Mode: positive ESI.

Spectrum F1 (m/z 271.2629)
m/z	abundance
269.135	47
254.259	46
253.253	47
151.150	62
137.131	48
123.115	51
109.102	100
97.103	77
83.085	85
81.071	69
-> The ion is C17H35O2+. RT = 286 s

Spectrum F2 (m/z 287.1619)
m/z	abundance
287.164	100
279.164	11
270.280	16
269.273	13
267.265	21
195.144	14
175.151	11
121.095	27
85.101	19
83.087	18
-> Low-mass fragments fit 85.101 C6H13+. RT = 309 s

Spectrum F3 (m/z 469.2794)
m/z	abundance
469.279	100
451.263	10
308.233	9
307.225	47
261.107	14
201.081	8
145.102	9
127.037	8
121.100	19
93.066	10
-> The ion is C25H41O8+. RT = 299 s

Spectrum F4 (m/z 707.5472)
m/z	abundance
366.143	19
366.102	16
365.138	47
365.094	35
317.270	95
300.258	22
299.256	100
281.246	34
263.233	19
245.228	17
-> Unknown. RT = 299 s

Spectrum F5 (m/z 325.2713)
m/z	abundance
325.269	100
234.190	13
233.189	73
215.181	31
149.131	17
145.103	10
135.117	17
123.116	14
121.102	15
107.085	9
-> Low-mass fragments fit 121.102 C9H13+, 107.085 C8H11+. RT = 304 s

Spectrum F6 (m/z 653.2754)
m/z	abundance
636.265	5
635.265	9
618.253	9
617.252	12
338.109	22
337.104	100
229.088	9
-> Mass differences fit 2 H2O to 617.252. Candidate ion formulas, none certain: C40H37N4O5+, score 0.13. RT = 276 s

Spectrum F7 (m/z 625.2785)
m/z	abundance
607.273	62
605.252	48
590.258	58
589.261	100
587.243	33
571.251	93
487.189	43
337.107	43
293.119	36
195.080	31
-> Best ion formula, uncertain: C38H41O8+. This scan alone may not settle the call. RT = 257 s

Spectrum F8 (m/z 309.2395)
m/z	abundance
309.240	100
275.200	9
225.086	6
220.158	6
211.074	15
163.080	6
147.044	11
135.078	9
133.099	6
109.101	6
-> Best ion formula, uncertain: C17H34NaO3+. Another ion of the same compound would help confirm this. RT = 289 s

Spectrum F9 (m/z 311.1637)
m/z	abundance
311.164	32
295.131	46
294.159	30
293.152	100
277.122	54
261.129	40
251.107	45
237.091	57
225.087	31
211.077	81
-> C20H23O3+; most likely C20H22O3 as [M+H]+. No structure assigned. RT = 218 s

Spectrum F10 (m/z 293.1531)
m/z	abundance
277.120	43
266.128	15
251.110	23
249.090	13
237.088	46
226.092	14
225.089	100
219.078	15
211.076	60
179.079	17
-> No annotation. RT = 218 s

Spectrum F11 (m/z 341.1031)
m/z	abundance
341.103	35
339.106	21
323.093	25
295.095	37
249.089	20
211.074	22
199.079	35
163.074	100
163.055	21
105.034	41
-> Mass differences fit H2O to 323.093. Low-mass fragments fit 163.055 C13H7+. RT = 206 s

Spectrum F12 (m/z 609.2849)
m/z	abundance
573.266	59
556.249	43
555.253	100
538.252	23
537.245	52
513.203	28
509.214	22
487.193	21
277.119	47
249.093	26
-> Mass differences fit 2 H2O to 573.266, 3 H2O to 555.253. RT = 219 s

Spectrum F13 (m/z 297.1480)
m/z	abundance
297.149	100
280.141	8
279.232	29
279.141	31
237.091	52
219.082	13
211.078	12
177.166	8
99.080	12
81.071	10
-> The ion is C19H21O3+. RT = 283 s

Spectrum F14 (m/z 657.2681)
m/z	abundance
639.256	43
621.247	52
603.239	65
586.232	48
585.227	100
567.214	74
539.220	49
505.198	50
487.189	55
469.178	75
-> Mass differences fit H2O to 639.256, 2 H2O to 621.247. RT = 202 s

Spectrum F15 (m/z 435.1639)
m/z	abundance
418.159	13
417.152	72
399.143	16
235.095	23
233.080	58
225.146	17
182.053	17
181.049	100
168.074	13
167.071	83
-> C22H27O9+; most likely C22H26O9 as [M+H]+. No structure assigned. This scan alone may not settle the call. Confidence 0.70. RT = 187 s.
Ranked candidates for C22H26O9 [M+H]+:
Ciwujiatone, COc1cc(C(=O)C2COC(c3cc(OC)c(O)c(OC)c3)C2CO)cc(OC)c1O (0.24)
not listed (0.76)
Fragment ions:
167.071 = C9H11O3+
181.049 = C9H9O4+
233.080 = C13H13O4+
399.143 = C22H23O7+
417.152 = C22H25O8+

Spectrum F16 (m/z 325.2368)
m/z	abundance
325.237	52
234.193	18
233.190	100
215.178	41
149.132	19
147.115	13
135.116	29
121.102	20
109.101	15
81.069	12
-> Likely the lipid MG 16:3 (C19H32O4, [M+H]+). Confidence 0.86. RT = 304 s.
Fragment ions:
81.069 = C6H9+
109.101 = C8H13+
121.102 = C9H13+
135.116 = C10H15+
149.132 = C11H17+
215.178 = C16H23+
233.190 = C16H25O+
325.237 = C19H33O4+ precursor

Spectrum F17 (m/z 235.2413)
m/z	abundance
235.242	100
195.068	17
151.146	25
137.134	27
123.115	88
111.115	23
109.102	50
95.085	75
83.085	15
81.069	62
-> Best ion formula, uncertain: C17H31+. RT = 282 s

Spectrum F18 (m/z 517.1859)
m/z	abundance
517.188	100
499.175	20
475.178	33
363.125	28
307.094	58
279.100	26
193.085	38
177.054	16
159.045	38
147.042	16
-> Mass differences fit H2O to 499.175. RT = 259 s

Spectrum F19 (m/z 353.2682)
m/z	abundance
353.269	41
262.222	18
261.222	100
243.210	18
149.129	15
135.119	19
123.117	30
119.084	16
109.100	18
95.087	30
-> C21H37O4+; most likely C21H36O4 as [M+H]+. No structure assigned. RT = 311 s

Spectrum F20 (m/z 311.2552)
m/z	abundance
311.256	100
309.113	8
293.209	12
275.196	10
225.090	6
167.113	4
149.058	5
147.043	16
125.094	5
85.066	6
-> The ion is C17H36NaO3+. Another ion of the same compound would help confirm this. RT = 285 s

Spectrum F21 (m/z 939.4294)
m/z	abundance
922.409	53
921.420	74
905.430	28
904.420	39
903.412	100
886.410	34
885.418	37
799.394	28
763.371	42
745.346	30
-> Mass differences fit H2O to 921.420. RT = 265 s

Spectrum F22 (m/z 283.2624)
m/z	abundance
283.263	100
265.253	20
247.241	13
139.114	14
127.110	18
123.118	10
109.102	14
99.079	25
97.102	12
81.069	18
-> The ion is C18H35O2+. RT = 312 s

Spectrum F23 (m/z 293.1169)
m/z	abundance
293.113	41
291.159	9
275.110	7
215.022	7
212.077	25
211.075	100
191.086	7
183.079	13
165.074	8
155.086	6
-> C19H17O3+; most likely C19H16O3 as [M+H]+. No structure assigned. Confidence 0.78. RT = 202 s.
Ranked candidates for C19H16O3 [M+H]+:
Cc1ccc(-c2ccc(C=CC(=O)c3ccc(C)o3)o2)cc1 (0.21)
3-(3-oxocyclopentyl)-3-phenyl-1-benzofuran-2-one, O=C1CCC(C2(c3ccccc3)C(=O)Oc3ccccc32)C1 (0.03)
not listed (0.76)
Fragment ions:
155.086 = C12H11+
191.086 = C15H11+
211.075 = C14H11O2+
293.113 = C19H17O3+ precursor

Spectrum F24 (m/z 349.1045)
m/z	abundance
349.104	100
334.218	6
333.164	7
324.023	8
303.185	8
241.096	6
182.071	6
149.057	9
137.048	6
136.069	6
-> Best ion formula, uncertain: C19H18NaO5+. RT = 195 s

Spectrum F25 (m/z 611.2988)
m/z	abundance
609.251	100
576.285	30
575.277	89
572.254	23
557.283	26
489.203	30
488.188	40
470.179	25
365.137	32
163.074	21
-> Mass differences fit 2 H2O to 575.277. RT = 277 s

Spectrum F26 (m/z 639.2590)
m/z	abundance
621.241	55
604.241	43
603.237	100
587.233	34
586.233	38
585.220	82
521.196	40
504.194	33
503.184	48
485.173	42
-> Mass differences fit 2 H2O to 603.237. RT = 240 s

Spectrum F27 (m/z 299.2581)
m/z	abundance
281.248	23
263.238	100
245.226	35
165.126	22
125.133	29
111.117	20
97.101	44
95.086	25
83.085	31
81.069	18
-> The ion is C18H35O3+. Confidence 1.00. RT = 295 s.
Fragment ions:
81.069 = C6H9+
83.085 = C6H11+
95.086 = C7H11+
97.101 = C7H13+
111.117 = C8H15+
245.226 = C18H29+
263.238 = C18H31O+
281.248 = C18H33O2+

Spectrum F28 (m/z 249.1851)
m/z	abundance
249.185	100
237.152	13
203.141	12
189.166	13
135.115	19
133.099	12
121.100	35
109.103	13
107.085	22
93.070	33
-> The ion is C16H25O2+. RT = 296 s

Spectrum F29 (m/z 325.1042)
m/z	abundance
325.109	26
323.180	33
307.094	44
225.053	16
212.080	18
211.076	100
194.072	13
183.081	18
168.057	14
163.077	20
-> Best ion formula, uncertain: C17H18NaO5+. Confidence 0.80. RT = 216 s.
Fragment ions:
168.057 = C12H8O+•
183.081 = C13H11O+
194.072 = C14H10O+•
211.076 = C14H11O2+
225.053 = C14H9O3+
307.094 = C17H16NaO4+

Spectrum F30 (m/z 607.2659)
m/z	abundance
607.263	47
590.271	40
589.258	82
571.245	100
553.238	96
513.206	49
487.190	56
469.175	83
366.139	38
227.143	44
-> Mass differences fit 2 H2O to 571.245. RT = 276 s

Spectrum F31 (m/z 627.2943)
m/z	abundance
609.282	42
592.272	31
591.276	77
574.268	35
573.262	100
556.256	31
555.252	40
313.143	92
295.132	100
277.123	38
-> Best ion formula, uncertain: C38H43O8+. Confidence 0.61. RT = 236 s.
Fragment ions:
277.123 = C19H17O2+
295.132 = C19H19O3+
313.143 = C19H21O4+
555.252 = C38H35O4+
573.262 = C38H37O5+
591.276 = C38H39O6+
609.282 = C38H41O7+

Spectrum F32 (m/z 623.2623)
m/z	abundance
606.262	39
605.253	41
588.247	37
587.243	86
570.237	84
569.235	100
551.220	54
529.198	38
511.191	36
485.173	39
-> Mass differences fit H2O to 605.253, 2 H2O to 587.243. RT = 260 s

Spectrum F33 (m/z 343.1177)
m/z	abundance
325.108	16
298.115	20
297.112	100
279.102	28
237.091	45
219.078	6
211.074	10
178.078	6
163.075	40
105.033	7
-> Likely metal adduct ion. Confidence 0.54. RT = 190 s

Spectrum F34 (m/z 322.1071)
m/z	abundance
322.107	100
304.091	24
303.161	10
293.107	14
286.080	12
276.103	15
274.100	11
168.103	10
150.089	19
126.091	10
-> Best ion formula, uncertain: C19H16NO4+. RT = 205 s

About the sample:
Source: Homo sapiens
MS platform: maXis
Study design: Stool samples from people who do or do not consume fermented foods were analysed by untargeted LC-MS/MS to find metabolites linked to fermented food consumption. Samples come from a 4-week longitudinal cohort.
Material: feces
Data set: Danone fermentation study
